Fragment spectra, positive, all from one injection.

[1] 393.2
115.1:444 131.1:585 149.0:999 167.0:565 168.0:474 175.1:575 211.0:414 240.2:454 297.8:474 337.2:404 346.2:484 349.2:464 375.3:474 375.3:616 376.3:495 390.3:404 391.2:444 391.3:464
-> Best ion formula, uncertain: C25H29O4+. A better scan would help confirm this. Retention time: 1054 s.

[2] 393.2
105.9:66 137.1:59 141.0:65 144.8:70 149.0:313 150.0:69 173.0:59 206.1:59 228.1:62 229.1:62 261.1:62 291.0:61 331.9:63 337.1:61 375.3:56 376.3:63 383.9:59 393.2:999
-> Best ion formula, uncertain: C25H29O4+. A better scan would help confirm this. Retention time: 1055 s.

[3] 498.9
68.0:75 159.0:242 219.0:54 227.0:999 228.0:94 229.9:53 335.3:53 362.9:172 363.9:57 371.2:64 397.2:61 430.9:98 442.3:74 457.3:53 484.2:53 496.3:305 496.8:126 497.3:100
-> Likely inorganic or metal-containing ion. A better scan would help confirm this. Confidence 0.65. Retention time: 1198 s.

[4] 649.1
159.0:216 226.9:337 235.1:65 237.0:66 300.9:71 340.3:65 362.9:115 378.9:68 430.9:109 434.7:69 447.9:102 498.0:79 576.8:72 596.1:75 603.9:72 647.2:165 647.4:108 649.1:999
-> Likely inorganic or metal-containing ion. Confidence 0.65. Retention time: 1198 s.

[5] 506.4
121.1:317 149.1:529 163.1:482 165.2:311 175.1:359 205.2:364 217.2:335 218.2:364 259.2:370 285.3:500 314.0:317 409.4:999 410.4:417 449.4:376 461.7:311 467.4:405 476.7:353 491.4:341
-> Best ion formula, uncertain: C30H52NO5+. Retention time: 1213 s.

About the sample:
Species: Peltigera hymenina (lichen)
Mass spectrometer: maXis
Material: lichen surface scrape
Method: UHPLC C18, Maxis Q-TOF, positive ESI
Extract: 50:50 acetonitrile/water
Title: Peltigera sp Lichen Average Surface Scrape
Accession: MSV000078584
